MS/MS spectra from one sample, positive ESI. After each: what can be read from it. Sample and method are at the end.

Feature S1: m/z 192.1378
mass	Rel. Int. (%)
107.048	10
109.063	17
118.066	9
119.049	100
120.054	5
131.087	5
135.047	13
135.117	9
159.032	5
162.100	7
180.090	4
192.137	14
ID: Composition C12H18NO+; not identified further. Likely class: Benzene and substituted derivatives. This scan alone may not settle the call. Elutes at 302 s.
Peak assignments: 192.137 precursor; 135.117 C10H15+ (C2H3NO lost); 119.049 C8H7O+ (C4H11N lost); 118.066 C8H8N+ (C4H10O lost); 107.048 C7H7O+ (C5H11N lost)

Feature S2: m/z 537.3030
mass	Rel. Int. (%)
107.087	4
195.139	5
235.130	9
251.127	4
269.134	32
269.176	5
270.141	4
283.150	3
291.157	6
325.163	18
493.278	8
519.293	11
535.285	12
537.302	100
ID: Tentative composition C27H46NaO9+. This scan alone may not settle the call. Elutes at 303 s.
Peak assignments: 537.302 precursor; 519.293 C27H44NaO8+ (H2O lost); 291.157 C15H24NaO4+; 283.150 C13H24NaO5+; 270.141 C21H18+•; 269.176 C15H25O4+; 251.127 C14H19O4+; 235.130 C12H20NaO3+

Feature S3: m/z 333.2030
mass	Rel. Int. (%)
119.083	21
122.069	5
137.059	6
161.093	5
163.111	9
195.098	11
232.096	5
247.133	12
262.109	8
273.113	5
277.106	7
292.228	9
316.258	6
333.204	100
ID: Tentative composition C18H30NaO4+. Elutes at 303 s.

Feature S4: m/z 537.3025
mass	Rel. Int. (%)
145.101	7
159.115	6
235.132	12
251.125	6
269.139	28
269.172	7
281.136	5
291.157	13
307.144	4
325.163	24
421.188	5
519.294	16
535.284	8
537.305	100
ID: Tentative composition C27H46NaO9+. Elutes at 304 s.
Peak assignments: 537.305 precursor; 519.294 C27H44NaO8+ (H2O lost); 291.157 C15H24NaO4+; 281.136 C13H22NaO5+; 269.172 C13H26NaO4+; 269.139 C14H21O5+; 251.125 C12H20NaO4+; 235.132 C14H19O3+; 145.101 C11H13+

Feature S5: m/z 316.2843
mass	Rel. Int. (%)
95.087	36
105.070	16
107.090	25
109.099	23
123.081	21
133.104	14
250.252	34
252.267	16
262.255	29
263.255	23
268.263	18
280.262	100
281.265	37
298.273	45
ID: Composition C18H38NO3+; not identified further. Elutes at 320 s.

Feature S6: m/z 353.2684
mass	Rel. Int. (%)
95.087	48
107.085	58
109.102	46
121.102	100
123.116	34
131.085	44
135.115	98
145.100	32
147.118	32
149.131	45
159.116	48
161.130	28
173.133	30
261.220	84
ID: Composition C21H37O4+; not identified further. This scan alone may not settle the call. Elutes at 324 s.

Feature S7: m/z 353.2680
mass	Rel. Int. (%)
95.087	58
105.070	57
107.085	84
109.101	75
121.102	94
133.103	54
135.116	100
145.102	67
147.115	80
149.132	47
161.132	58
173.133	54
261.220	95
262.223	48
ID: Composition C21H37O4+; not identified further. Likely class: Fatty Acyls. Elutes at 330 s.
Peak assignments: 261.220 C18H29O+ (C3H8O3 lost); 161.132 C12H17+; 149.132 C11H17+; 145.102 C11H13+; 121.102 C9H13+; 109.101 C8H13+; 107.085 C8H11+; 105.070 C8H9+

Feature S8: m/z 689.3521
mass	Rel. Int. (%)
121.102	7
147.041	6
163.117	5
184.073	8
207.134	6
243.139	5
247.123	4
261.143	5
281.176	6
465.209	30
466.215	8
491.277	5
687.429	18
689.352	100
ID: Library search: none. No confident formula. Elutes at 338 s.

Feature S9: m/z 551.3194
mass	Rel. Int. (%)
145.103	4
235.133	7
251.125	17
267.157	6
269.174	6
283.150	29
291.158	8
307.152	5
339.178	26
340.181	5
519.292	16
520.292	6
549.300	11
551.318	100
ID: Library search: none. No confident formula. Losses from the precursor: CH4O to 519.292. Elutes at 338 s.

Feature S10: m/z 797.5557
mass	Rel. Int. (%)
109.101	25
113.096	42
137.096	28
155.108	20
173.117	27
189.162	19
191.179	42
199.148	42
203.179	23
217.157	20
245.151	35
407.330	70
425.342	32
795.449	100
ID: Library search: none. No confident formula. Fragments with one fitting formula: 173.117 C9H17O3+, 137.096 C9H13O+, 113.096 C7H13O+, 109.101 C8H13+. Elutes at 339 s.

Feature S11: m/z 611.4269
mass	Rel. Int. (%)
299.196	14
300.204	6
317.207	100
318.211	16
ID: Tentative composition C36H60NaO6+. Elutes at 347 s.
Peak assignments: 317.207 C18H30NaO3+

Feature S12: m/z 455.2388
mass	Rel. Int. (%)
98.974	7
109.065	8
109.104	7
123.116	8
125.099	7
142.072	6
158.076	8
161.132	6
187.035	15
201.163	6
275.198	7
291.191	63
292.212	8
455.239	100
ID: Tentative composition C25H36NaO6+. Elutes at 347 s.
Peak assignments: 455.239 precursor; 291.191 C16H28NaO3+; 275.198 C16H28NaO2+; 201.163 C15H21+; 187.035 C9H8NaO3+; 161.132 C12H17+; 123.116 C9H15+; 109.065 C7H9O+

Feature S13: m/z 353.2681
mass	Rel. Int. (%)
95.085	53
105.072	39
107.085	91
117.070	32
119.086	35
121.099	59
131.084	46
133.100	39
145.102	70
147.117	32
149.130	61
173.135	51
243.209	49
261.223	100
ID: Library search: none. No confident formula. Fragments with one fitting formula: 147.117 C11H15+, 133.100 C10H13+, 119.086 C9H11+, 117.070 C9H9+, 107.085 C8H11+, 95.085 C7H11+. Elutes at 347 s.

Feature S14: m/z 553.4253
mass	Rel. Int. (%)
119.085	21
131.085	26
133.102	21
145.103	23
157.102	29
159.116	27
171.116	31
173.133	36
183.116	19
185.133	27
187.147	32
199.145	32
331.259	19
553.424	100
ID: Tentative composition C36H57O4+. Elutes at 348 s.
Peak assignments: 553.424 precursor; 187.147 C14H19+; 185.133 C14H17+; 183.116 C14H15+; 173.133 C13H17+; 159.116 C12H15+; 157.102 C12H13+; 133.102 C10H13+; 131.085 C10H11+; 119.085 C9H11+

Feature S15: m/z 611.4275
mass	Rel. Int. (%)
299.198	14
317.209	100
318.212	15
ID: Tentative composition C36H60NaO6+. Elutes at 348 s.
Peak assignments: 317.209 C18H30NaO3+; 299.198 C18H28NaO2+

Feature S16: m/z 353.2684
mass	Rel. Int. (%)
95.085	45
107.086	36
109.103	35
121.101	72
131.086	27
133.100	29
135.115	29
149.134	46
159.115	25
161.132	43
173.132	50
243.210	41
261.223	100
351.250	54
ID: Composition C21H37O4+; not identified further. This scan alone may not settle the call. Elutes at 353 s.

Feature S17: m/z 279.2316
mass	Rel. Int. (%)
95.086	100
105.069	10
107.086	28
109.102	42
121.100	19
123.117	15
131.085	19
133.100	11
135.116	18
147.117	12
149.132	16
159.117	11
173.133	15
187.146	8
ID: Composition C18H31O2+; not identified further. This scan alone may not settle the call. Elutes at 364 s.
Peak assignments: 149.132 C11H17+; 147.117 C11H15+; 135.116 C10H15+; 131.085 C10H11+; 123.117 C9H15+; 107.086 C8H11+; 105.069 C8H9+; 95.086 C7H11+

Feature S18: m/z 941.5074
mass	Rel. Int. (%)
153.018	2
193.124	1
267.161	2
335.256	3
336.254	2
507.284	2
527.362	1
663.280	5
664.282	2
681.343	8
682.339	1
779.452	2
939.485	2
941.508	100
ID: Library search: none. No confident formula. Losses from the precursor: C6H10O5 to 779.452. Elutes at 366 s.

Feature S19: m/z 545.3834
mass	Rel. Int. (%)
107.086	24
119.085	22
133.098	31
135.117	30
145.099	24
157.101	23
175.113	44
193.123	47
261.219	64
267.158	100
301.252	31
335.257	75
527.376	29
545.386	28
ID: Tentative composition C33H53O6+. This scan alone may not settle the call. Elutes at 366 s.

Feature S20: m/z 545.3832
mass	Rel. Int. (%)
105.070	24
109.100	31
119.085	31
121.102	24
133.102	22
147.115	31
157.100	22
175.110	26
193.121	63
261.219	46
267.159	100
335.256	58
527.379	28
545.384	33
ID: Tentative composition C33H53O6+. This scan alone may not settle the call. Elutes at 368 s.

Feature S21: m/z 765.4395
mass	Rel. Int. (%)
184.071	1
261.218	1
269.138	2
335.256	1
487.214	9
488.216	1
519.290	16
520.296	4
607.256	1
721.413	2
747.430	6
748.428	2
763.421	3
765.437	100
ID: Ion C39H66NaO13+, likely [M+Na]+ of C39H66O13; structure open. Elutes at 369 s.
Peak assignments: 765.437 precursor; 747.430 C39H64NaO12+ (H2O lost); 519.290 C27H44NaO8+; 487.214 C21H36NaO11+; 335.256 C19H36NaO3+; 269.138 C14H21O5+; 261.218 C16H30NaO+

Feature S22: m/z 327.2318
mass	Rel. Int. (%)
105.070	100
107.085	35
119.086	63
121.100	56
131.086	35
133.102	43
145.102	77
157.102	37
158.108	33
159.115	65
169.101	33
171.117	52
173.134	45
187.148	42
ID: Composition C22H31O2+; not identified further. Elutes at 371 s.

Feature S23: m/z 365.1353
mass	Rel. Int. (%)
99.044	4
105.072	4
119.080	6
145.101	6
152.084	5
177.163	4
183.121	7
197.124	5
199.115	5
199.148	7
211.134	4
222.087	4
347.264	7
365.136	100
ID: Tentative composition C20H22NaO5+. Elutes at 372 s.

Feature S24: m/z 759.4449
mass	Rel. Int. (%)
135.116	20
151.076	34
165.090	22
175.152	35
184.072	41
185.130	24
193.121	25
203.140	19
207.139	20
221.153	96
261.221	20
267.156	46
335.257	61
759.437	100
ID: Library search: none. No confident formula. Fragments with one fitting formula: 151.076 C9H11O2+, 135.116 C10H15+. Elutes at 372 s.

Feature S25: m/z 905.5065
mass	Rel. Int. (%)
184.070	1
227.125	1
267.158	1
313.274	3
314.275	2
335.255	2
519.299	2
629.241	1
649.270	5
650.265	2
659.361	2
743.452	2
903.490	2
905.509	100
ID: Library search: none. No confident formula. Losses from the precursor: C6H10O5 to 743.452. Elutes at 374 s.

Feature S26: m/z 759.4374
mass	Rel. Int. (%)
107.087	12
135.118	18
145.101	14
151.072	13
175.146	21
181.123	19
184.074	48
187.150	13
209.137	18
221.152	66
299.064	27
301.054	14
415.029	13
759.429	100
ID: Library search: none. No confident formula. Fragments with one fitting formula: 145.101 C11H13+. Elutes at 378 s.

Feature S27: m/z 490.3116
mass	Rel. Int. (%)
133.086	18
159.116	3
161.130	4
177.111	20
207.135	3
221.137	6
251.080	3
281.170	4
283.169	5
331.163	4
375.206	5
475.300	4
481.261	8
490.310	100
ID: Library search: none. No confident formula. Fragments with one fitting formula: 159.116 C12H15+, 133.086 C6H13O3+. Commonly read as 133.086 (polyethylene glycol unit), though other structures fit. Elutes at 381 s.

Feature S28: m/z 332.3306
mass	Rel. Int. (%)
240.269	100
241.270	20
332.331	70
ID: [M]+ of C23H42N: Benzyl-dimethyl-tetradecylammonium, CCCCCCCCCCCCCC[N+](C)(C)Cc1ccccc1, or an isomer much like it. Likely class: Benzene and substituted derivatives. This scan alone may not settle the call. Elutes at 391 s.
Peak assignments: 332.331 precursor; 240.269 C16H34N+ (C7H8 lost)
Possible structures for C23H42N [M]+ (probability): 0.42 Benzyl-dimethyl-tetradecylammonium, CCCCCCCCCCCCCC[N+](C)(C)Cc1ccccc1; 0.58 not listed

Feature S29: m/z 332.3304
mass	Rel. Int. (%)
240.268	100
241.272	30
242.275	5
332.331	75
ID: [M]+ of C23H42N: Benzyl-dimethyl-tetradecylammonium, CCCCCCCCCCCCCC[N+](C)(C)Cc1ccccc1, or an isomer much like it. Likely class: Benzene and substituted derivatives. This scan alone may not settle the call. Elutes at 392 s.
Peak assignments: 332.331 precursor; 240.268 C16H34N+ (C7H8 lost)
Possible structures for C23H42N [M]+ (probability): 0.42 Benzyl-dimethyl-tetradecylammonium, CCCCCCCCCCCCCC[N+](C)(C)Cc1ccccc1; 0.58 not listed

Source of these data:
Species: Acer (maple)
Mass spectrometer: maXis
Study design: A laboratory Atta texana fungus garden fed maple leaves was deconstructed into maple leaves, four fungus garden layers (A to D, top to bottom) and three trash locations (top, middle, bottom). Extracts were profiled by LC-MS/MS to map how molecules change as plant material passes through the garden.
Extract: dichloromethane-methanol (2:1)
Method: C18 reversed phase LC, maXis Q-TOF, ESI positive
Material: maple leaves
Dataset: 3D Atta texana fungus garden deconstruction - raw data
